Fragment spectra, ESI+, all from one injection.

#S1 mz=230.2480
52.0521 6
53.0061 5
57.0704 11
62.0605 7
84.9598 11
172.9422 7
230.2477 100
Ion formula probably C14H32NO+. Retention time: 5.3 min.

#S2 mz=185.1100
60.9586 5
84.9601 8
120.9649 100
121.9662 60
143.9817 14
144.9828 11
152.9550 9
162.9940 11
Reads as inorganic or metal-containing ion. Retention time: 7.1 min.

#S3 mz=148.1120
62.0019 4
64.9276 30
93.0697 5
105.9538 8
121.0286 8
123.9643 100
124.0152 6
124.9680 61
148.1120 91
Composition C10H14N+; not identified further. A better scan would help confirm this. Much of the strong signal is not assigned to this ion. Retention time: 6.2 min.

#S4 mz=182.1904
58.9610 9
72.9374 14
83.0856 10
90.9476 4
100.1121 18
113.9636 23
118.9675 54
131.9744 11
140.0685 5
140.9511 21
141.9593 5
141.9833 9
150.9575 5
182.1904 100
Composition C12H24N+; not identified further. Retention time: 4.1 min.

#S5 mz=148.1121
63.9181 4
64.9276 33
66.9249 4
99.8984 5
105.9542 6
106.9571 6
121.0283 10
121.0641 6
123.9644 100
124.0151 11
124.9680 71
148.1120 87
Composition C10H14N+; not identified further. A better scan would help confirm this. Much of the strong signal is not assigned to this ion. Retention time: 5.5 min.

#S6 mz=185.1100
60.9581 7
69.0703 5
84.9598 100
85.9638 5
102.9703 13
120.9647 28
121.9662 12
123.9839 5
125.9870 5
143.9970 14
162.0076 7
Reads as inorganic or metal-containing ion. Retention time: 4.3 min.

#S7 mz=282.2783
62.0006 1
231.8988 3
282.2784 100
Ion formula probably C18H36NO+. A better scan would help confirm this. Retention time: 9.7 min.

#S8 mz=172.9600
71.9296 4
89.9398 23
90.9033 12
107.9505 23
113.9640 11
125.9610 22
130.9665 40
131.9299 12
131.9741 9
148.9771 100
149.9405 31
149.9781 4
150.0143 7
Reads as inorganic or metal-containing ion. Retention time: 1.4 min.

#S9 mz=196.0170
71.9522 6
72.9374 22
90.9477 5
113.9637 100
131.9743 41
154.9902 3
Reads as inorganic or metal-containing ion. Retention time: 4.6 min.

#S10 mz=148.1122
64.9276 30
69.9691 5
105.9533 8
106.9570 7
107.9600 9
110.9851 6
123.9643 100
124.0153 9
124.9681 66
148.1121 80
Ion formula probably C10H14N+. May be an in-source fragment. Much of the strong signal is not assigned to this ion. Retention time: 4.7 min.

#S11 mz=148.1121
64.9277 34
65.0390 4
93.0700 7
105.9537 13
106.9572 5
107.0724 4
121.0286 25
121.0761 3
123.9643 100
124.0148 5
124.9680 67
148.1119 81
Composition C10H14N+; not identified further. A better scan would help confirm this. Much of the strong signal is not assigned to this ion. Retention time: 6.9 min.

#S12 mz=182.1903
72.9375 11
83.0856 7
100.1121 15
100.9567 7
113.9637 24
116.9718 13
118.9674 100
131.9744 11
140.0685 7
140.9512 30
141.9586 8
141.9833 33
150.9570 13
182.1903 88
Composition C12H24N+; not identified further. Much of the strong signal is not assigned to this ion. Retention time: 5.7 min.

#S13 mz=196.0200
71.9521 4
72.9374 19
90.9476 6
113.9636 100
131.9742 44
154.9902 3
Reads as inorganic or metal-containing ion. Retention time: 5.9 min.

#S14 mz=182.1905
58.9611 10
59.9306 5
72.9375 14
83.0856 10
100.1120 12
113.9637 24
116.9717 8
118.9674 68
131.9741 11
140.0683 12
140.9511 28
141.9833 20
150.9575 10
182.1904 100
Composition C12H24N+; not identified further. Much of the strong signal is not assigned to this ion. Retention time: 4.7 min.

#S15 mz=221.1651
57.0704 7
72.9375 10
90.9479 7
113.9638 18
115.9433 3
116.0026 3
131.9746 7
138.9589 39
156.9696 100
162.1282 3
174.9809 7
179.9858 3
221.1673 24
Reads as inorganic or metal-containing ion. Retention time: 6.1 min.

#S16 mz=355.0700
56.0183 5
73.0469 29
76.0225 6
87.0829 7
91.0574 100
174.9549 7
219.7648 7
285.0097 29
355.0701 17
Reads as siloxane background ion. Retention time: 6.7 min.

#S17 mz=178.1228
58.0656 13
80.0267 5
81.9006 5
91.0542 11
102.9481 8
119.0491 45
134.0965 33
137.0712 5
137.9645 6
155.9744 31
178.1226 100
Ion C11H16NO+, likely [M]+ of C11H16NO; structure open. Retention time: 2.9 min.
Structure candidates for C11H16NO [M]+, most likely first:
- trimethyl(phenacyl)azanium, C[N+](C)(C)CC(=O)c1ccccc1, p=0.15
- (2-formylphenyl)methyl-trimethylazanium, C[N+](C)(C)Cc1ccccc1C=O, p=0.13
- (4-formylphenyl)methyl-trimethylazanium, C[N+](C)(C)Cc1ccc(C=O)cc1, p=0.04
- not listed, p=0.68
Peak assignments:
- 178.1226 = C11H16NO+ (precursor)
- 134.0965 = C9H12N+ (C2H4O lost)
- 119.0491 = C8H7O+ (C3H9N lost)
- 91.0542 = C7H7+ (C4H9NO lost)
- 58.0656 = C3H8N+

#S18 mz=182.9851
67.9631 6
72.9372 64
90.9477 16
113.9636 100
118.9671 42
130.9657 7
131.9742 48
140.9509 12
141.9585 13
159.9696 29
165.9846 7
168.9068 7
Reads as inorganic or metal-containing ion. Retention time: 0.9 min.

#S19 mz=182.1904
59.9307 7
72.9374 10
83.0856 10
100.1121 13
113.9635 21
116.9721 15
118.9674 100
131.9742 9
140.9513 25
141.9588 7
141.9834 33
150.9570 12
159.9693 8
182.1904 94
Composition C12H24N+; not identified further. Much of the strong signal is not assigned to this ion. Retention time: 6.0 min.

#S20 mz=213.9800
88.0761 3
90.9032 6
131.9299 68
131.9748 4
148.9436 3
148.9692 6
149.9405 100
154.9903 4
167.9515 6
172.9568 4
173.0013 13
Reads as inorganic or metal-containing ion. Retention time: 4.8 min.

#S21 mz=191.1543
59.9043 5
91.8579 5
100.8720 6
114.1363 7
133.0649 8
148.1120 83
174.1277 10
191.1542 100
Ion C12H19N2+, likely [M+H]+ of C12H18N2; structure open. A better scan would help confirm this. Retention time: 4.3 min.
Peak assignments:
- 191.1542 = C12H19N2+ (precursor)
- 174.1277 = C12H16N+ (NH3 lost)
- 148.1120 = C10H14N+ (C2H5N lost)

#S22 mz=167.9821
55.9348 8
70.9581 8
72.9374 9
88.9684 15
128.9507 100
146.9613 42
Reads as inorganic or metal-containing ion. Retention time: 11.9 min.

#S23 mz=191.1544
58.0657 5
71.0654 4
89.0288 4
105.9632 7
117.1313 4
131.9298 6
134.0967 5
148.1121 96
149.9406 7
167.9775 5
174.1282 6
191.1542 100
Ion C12H19N2+, likely [M+H]+ of C12H18N2; structure open. Retention time: 0.1 min.
Peak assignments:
- 191.1542 = C12H19N2+ (precursor)
- 174.1282 = C12H16N+ (NH3 lost)
- 148.1121 = C10H14N+ (C2H5N lost)
- 134.0967 = C9H12N+ (C3H7N lost)
- 58.0657 = C3H8N+

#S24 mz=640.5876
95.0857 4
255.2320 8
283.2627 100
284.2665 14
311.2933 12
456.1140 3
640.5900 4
Ion formula probably C39H78NO5+. Retention time: 8.6 min.
Peak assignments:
- 640.5900 = C39H78NO5+ (precursor)
- 311.2933 = C20H39O2+
- 283.2627 = C18H35O2+
- 255.2320 = C16H31O2+
- 95.0857 = C7H11+

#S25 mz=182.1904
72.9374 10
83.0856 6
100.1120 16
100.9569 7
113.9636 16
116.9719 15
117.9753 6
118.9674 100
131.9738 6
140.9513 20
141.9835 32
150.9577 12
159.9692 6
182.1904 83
Composition C12H24N+; not identified further. Much of the strong signal is not assigned to this ion. Retention time: 6.8 min.

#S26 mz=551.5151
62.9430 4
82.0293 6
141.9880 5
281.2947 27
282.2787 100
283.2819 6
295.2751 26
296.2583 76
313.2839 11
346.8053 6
Ion formula probably C34H67N2O3+. Retention time: 9.5 min.
Peak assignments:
- 313.2839 = C18H37N2O2+
- 296.2583 = C18H34NO2+
- 295.2751 = C18H35N2O+
- 282.2787 = C18H36NO+
- 281.2947 = C18H37N2+
- 82.0293 = C4H4NO+

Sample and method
Acquired on: Q Exactive
Sample: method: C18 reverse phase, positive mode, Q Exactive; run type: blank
Study: CMI - SEED - Cecum Metabolomics
MassIVE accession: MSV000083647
